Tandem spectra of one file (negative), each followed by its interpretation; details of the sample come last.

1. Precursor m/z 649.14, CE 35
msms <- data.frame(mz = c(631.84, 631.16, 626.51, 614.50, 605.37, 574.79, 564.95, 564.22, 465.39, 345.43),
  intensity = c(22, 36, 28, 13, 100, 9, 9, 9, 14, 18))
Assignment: Best ion formula, uncertain: C29H29O17-. This ion alone may not settle the call. Observed at 47.9 min.

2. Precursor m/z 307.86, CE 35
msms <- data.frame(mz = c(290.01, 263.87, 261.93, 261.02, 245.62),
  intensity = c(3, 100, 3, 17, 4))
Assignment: Likely inorganic or metal-containing ion. A better scan would help confirm this. Observed at 6.2 min.

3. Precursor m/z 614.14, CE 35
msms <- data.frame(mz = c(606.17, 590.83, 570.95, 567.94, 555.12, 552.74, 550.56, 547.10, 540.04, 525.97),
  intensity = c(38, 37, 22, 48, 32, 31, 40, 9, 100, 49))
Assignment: Best ion formula, uncertain: C20H30N4O16P-. What was isolated is the M+1 isotope of that ion. The spectrum may be mixed. Observed at 23.8 min.

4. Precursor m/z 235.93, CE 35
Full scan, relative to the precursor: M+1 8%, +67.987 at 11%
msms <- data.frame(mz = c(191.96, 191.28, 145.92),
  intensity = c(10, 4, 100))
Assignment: Likely inorganic or metal-containing ion. A better scan would help confirm this. Observed at 6.1 min.

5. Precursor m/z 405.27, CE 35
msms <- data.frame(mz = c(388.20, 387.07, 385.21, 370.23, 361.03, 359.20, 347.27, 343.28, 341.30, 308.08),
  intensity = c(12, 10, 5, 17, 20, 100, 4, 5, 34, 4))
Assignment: Best ion formula, uncertain: C21H41O5S-. The call may need more than this one scan. Observed at 49.9 min.

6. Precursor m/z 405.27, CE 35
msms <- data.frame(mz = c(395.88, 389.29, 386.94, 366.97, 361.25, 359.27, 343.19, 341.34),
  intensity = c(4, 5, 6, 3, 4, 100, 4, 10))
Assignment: Best ion formula, uncertain: C21H41O5S-. The call may need more than this one scan. Observed at 53.0 min.

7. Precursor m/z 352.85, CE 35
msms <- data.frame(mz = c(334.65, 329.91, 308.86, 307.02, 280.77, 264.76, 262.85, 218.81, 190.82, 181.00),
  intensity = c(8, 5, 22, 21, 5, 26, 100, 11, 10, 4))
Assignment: Likely inorganic or metal-containing ion. A better scan would help confirm this. Observed at 5.8 min.

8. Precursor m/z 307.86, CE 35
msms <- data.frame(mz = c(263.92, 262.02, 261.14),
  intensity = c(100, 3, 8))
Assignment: Best ion formula, uncertain: C7H4Br2NO3-. A better scan would help confirm this. Observed at 5.4 min.

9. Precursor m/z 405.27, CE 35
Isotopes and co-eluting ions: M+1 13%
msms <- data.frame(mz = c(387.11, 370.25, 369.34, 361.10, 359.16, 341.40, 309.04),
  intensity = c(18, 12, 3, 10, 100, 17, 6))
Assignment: Best ion formula, uncertain: C21H41O5S-. The call may need more than this one scan. Observed at 54.5 min.

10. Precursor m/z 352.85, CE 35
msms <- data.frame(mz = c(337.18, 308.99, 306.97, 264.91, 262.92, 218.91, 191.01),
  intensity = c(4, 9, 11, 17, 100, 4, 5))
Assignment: Likely inorganic or metal-containing ion. A better scan would help confirm this. Observed at 7.3 min.

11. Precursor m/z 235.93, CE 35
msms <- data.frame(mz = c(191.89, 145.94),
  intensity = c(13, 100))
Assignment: Likely inorganic or metal-containing ion. A better scan would help confirm this. Observed at 7.6 min.

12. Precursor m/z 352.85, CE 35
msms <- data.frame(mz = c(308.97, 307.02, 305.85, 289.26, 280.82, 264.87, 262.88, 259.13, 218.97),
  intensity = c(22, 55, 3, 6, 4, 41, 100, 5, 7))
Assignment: Likely inorganic or metal-containing ion. A better scan would help confirm this. Observed at 7.8 min.

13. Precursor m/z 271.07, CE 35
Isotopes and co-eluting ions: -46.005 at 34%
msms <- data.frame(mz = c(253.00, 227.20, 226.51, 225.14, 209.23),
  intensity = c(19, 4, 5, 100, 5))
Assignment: Best ion formula, uncertain: C8H15O10-. Possibly formed in the source. Observed at 45.9 min.

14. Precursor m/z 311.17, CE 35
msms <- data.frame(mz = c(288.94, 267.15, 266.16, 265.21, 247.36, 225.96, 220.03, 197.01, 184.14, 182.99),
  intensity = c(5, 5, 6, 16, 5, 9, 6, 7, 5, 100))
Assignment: Best ion formula, uncertain: C17H27O3S-. The call may need more than this one scan. Observed at 7.2 min.

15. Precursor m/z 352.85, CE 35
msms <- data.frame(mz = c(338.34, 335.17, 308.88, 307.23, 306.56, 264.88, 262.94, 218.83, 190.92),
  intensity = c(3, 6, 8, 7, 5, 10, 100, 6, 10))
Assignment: Likely inorganic or metal-containing ion. A better scan would help confirm this. Observed at 5.3 min.

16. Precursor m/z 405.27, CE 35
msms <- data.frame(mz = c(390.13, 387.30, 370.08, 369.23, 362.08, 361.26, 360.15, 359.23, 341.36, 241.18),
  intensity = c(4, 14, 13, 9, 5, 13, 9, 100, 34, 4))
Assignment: Best ion formula, uncertain: C21H41O5S-. The call may need more than this one scan. Observed at 55.4 min.

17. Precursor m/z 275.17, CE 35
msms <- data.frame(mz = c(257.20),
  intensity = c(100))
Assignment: Best ion formula, uncertain: C14H27O3S-. A better scan would help confirm this. Observed at 55.9 min.

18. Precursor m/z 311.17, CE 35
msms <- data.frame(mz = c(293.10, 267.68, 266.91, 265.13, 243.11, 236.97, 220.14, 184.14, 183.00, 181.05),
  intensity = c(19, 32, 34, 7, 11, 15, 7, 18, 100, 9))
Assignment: Best ion formula, uncertain: C17H27O3S-. The call may need more than this one scan. Observed at 7.6 min.

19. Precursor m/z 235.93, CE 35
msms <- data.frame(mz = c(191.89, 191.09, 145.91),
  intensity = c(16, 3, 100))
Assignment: Likely inorganic or metal-containing ion. A better scan would help confirm this. Observed at 7.5 min.

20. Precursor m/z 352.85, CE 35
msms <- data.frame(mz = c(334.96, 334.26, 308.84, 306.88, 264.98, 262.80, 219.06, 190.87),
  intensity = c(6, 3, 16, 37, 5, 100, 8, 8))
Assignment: Likely inorganic or metal-containing ion. A better scan would help confirm this. Observed at 7.2 min.

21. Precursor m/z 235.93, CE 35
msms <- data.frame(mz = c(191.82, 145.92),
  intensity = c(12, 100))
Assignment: Likely inorganic or metal-containing ion. A better scan would help confirm this. Observed at 6.2 min.

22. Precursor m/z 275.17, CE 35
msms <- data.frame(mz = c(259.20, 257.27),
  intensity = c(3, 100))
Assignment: Best ion formula, uncertain: C14H27O3S-. A better scan would help confirm this. Observed at 56.1 min.

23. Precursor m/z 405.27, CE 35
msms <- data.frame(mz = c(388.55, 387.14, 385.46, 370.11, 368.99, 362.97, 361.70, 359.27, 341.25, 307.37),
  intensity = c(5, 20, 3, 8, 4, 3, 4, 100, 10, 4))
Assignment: Best ion formula, uncertain: C21H41O5S-. The call may need more than this one scan. Observed at 53.9 min.

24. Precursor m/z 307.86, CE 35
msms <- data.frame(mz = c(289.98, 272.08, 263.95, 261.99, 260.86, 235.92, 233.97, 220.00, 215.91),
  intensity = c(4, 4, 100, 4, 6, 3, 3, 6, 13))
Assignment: Likely inorganic or metal-containing ion. A better scan would help confirm this. Observed at 7.0 min.

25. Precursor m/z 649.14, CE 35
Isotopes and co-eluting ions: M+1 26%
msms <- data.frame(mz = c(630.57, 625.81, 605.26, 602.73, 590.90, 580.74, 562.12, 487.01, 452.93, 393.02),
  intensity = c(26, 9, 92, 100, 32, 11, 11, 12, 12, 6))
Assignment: Best ion formula, uncertain: C29H29O17-. This ion alone may not settle the call. Observed at 48.0 min.

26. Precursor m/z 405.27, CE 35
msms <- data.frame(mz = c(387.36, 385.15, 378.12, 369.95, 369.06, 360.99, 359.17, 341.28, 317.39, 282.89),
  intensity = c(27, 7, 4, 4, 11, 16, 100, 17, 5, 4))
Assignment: Best ion formula, uncertain: C21H41O5S-. The call may need more than this one scan. Observed at 51.3 min.

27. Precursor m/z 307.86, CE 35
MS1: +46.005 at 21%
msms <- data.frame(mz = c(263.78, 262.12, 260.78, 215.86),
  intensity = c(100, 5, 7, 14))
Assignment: Best ion formula, uncertain: C7H4Br2NO3-. A better scan would help confirm this. Observed at 8.5 min.

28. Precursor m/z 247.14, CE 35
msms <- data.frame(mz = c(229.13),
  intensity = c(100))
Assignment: Composition C12H23O3S-; not identified further. A better scan would help confirm this. Observed at 56.0 min.

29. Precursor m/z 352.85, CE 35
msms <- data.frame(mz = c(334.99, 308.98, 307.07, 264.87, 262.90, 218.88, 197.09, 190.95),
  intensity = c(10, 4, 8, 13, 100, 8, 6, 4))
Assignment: Likely inorganic or metal-containing ion. A better scan would help confirm this. Observed at 5.4 min.

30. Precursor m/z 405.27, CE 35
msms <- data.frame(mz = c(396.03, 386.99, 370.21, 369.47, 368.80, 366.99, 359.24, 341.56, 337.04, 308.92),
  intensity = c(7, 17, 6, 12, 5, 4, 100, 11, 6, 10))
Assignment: Best ion formula, uncertain: C21H41O5S-. The call may need more than this one scan. Observed at 48.3 min.

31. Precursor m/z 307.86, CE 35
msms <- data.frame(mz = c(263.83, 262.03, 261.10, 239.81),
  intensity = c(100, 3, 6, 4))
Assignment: C7H4Br2NO3-; most likely C7H5Br2NO3 as [M-H]-. No structure assigned. A better scan would help confirm this. Observed at 5.5 min.
Possible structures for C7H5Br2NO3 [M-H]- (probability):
  2-(3,5-dibromo-4-oxo-1-pyridinyl)acetic acid, O=C(O)Cn1cc(Br)c(=O)c(Br)c1: 0.13
  2-amino-4,6-dibromo-3-hydroxybenzoic acid, Nc1c(O)c(Br)cc(Br)c1C(=O)O: 0.12
  2-(3,5-dibromo-2-oxo-1-pyridinyl)acetic acid, O=C(O)Cn1cc(Br)cc(Br)c1=O: 0.03
  something else: 0.72

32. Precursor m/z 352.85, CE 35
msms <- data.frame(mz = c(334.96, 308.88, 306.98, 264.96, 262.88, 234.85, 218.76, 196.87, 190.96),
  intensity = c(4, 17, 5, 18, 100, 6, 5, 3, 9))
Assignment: Likely inorganic or metal-containing ion. A better scan would help confirm this. Observed at 5.9 min.

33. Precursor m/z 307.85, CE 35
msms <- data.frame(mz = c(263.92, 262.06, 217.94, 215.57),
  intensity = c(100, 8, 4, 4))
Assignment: Likely inorganic or metal-containing ion. A better scan would help confirm this. Observed at 6.0 min.

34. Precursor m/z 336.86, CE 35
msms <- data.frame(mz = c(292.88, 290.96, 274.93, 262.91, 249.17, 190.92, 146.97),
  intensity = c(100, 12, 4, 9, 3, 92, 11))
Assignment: Likely inorganic or metal-containing ion. A better scan would help confirm this. Observed at 8.1 min.

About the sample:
MS platform: LTQ-FT (Thermo Fisher Scientific)
Sample: blank or medium control
Study: LC-MS analysis of parsley
Repository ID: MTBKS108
